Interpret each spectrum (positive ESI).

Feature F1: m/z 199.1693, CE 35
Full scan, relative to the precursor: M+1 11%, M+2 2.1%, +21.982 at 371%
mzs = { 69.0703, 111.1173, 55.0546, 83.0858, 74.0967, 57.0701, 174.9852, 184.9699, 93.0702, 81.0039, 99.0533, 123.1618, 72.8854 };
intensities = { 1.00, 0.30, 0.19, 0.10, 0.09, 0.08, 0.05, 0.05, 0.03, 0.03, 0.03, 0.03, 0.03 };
ion = ["C5H9+", "C8H15+", "C4H7+", "C6H11+", "", "C4H9+", "", "", "", "", "", "", ""]
-> Likely formula C12H22O2 ([M+H]+, ion C12H23O2+). (p = 0.87). It comes off at 165 s.

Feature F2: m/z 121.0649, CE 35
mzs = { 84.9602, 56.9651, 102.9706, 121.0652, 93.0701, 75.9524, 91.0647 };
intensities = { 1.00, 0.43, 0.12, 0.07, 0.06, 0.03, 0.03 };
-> Tentative composition C8H9O+. The call may need more than this one scan. Much of the strong signal is not assigned to this ion. The spectrum may be mixed. It comes off at 165 s.

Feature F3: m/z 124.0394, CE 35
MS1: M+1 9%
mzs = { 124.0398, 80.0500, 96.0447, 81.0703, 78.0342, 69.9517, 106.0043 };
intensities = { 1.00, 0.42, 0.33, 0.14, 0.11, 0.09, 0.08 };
ion = ["C6H6NO2+ (precursor)", "C5H6N+", "C5H6NO+", "", "C5H4N+", "", ""]
-> [M+H]+ of C6H5NO2, probably nicotinic acid, O=C(O)c1cccnc1. (p = 0.73). It comes off at 165 s.
Structure candidates for C6H5NO2 [M+H]+, most likely first: nicotinic acid, O=C(O)c1cccnc1, p=0.73; Isonicotinic acid, O=C(O)c1ccncc1, p=0.07; 1,4-dihydrofuro[3,4-b]pyrrol-6-one, O=C1OCc2cc[nH]c21, p=0.03; other, p=0.17

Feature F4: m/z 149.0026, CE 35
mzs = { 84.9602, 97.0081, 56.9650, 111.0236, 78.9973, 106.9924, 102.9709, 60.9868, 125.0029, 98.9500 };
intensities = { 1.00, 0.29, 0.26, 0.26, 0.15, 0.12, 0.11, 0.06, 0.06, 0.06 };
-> Reads as calcium adduct ion (CaC5H5N2O+). (p = 0.70) The spectrum may be mixed. It comes off at 165 s.

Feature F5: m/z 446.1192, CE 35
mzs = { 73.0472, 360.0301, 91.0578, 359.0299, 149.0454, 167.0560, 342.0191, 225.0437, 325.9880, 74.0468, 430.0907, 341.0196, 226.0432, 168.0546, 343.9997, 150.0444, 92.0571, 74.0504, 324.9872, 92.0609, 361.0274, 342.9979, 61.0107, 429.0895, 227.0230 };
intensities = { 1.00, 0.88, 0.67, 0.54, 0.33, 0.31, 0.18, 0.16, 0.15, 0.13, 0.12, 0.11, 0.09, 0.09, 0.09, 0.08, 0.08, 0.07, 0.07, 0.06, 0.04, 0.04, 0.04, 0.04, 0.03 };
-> Likely siloxane background ion. (p = 0.95). It comes off at 166 s.

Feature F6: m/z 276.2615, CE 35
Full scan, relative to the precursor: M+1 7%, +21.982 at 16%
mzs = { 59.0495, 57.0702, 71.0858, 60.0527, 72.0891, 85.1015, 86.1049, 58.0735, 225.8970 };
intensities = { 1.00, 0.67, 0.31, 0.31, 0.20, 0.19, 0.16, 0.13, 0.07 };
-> Likely formula C16H34O3 ([M+H]+, ion C16H35O3+). What was isolated is the M+1 isotope of that ion. (p = 0.92). It comes off at 167 s.

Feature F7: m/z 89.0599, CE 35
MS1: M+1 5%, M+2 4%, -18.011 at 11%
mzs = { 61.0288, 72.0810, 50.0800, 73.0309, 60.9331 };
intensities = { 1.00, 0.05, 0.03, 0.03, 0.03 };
ion = ["C2H5O2+", "", "", "", ""]
-> Ion formula C4H9O2+; adduct and structure open. A better scan would help confirm this. (p = 0.98). It comes off at 167 s.
Structure candidates for C4H8O2 [M+H]+, most likely first: Ethyl acetate, CCOC(C)=O, p=0.36; Isopropyl formate, CC(C)OC=O, p=0.03; other, p=0.61

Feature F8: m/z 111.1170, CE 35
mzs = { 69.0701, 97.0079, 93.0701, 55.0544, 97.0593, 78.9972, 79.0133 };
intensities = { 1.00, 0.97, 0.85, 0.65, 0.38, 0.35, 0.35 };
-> Ion formula C8H15+; adduct and structure open. Much of the strong signal is not assigned to this ion. The spectrum may be mixed. It comes off at 167 s.

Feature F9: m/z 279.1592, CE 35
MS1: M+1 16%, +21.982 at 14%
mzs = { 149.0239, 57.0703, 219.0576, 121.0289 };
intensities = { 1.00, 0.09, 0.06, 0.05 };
ion = ["C8H5O3+", "C4H9+", "", "C7H5O2+"]
-> Likely Dibutyl phthalate, CCCCOC(=O)c1ccccc1C(=O)OCCCC or a close isomer (C16H22O4, [M+H]+). (p = 0.82). It comes off at 167 s.
Structure candidates for C16H22O4 [M+H]+, most likely first: Dibutyl phthalate, CCCCOC(=O)c1ccccc1C(=O)OCCCC, p=0.82; Diisobutyl phthalate, CC(C)COC(=O)c1ccccc1C(=O)OCC(C)C, p=0.06; other, p=0.12

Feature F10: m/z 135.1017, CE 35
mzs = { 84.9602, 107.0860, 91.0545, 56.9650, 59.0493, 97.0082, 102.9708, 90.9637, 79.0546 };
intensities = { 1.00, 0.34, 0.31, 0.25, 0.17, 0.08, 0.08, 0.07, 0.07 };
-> Tentative composition C6H15O3+. Much of the strong signal is not assigned to this ion. The spectrum may be mixed. It comes off at 167 s.

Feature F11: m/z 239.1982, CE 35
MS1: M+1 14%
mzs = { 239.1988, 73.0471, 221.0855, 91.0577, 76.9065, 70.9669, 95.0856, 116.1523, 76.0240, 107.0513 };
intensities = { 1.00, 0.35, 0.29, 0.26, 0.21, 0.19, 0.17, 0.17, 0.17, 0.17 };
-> Likely siloxane background ion. A better scan would help confirm this. (p = 0.93). It comes off at 168 s.

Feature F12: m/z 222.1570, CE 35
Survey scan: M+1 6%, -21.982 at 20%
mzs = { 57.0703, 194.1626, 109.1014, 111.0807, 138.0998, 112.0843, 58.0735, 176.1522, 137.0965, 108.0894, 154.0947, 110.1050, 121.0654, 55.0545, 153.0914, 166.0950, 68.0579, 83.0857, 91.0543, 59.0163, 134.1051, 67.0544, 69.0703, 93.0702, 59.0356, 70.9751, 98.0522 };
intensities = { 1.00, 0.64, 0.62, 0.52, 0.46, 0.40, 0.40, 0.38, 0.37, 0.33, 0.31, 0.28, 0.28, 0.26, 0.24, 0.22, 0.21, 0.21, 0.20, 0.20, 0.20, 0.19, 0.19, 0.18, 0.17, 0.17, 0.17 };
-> Ion formula C14H21O2+; adduct and structure open. What was isolated is the M+1 isotope of that ion. It comes off at 168 s.

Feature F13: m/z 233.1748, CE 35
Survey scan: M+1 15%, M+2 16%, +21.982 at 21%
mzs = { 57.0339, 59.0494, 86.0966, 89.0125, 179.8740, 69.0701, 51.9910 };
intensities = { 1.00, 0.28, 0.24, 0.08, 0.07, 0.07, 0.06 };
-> Small ions: 86.0966 C5H12N+, 69.0701 C5H9+, 59.0494 C3H7O+, 57.0339 C3H5O+. Possible markers: 86.0966 (leucine or isoleucine immonium). It comes off at 169 s.

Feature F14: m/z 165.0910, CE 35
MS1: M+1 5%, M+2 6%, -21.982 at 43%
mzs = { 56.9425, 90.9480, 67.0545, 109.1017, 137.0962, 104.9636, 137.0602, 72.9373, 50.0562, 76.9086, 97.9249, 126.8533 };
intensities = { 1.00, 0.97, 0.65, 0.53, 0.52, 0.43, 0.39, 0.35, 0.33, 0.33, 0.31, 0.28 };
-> Tentative composition C10H13O2+. Much of the strong signal is not assigned to this ion. It comes off at 169 s.

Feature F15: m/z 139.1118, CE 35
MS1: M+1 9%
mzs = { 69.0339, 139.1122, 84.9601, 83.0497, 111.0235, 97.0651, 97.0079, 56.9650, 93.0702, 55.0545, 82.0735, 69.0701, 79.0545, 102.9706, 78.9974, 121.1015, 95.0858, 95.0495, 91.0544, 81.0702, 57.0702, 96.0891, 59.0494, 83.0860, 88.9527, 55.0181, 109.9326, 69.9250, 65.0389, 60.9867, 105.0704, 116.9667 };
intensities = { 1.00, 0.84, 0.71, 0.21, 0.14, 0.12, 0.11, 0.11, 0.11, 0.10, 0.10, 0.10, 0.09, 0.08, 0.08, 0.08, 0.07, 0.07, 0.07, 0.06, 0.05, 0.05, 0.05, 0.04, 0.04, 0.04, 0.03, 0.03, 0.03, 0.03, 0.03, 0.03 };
ion = ["C4H5O+", "C9H15O+ (precursor)", "", "C5H7O+", "", "C6H9O+", "", "", "C7H9+", "C4H7+", "", "C5H9+", "C6H7+", "", "", "C9H13+", "C7H11+", "C6H7O+", "C7H7+", "C6H9+", "C4H9+", "", "C3H7O+", "C6H11+", "", "", "", "", "", "", "", ""]
-> Likely formula C9H14O ([M+H]+, ion C9H15O+). (p = 0.84). It comes off at 170 s.
Structure candidates for C9H14O [M+H]+, most likely first: Isophorone, CC1=CC(=O)CC(C)(C)C1, p=0.49; 3,4,5-trimethylcyclohex-2-en-1-one, CC1=CC(=O)CC(C)C1C, p=0.09; 3,5-dimethylcyclohept-2-en-1-one, CC1=CC(=O)CCC(C)C1, p=0.05; 5-ethyl-3-methylcyclohex-2-en-1-one, CCC1CC(=O)C=C(C)C1, p=0.05; other, p=0.32

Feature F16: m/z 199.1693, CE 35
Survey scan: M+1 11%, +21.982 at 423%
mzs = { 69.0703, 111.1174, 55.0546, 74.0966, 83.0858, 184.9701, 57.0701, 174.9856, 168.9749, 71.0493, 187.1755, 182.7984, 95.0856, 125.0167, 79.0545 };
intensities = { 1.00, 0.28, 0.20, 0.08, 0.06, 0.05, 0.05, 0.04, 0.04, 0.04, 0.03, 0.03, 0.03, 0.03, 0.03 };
ion = ["C5H9+", "C8H15+", "C4H7+", "", "C6H11+", "", "C4H9+", "", "", "", "", "", "", "", ""]
-> Likely formula C12H22O2 ([M+H]+, ion C12H23O2+). (p = 0.87). It comes off at 170 s.

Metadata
Organism or sample type: Vibrio cholerae
MS platform: Thermo Fusion Orbitrap
Material: bacterial cells
Strain: N16961 background
Method: rp pos
Sample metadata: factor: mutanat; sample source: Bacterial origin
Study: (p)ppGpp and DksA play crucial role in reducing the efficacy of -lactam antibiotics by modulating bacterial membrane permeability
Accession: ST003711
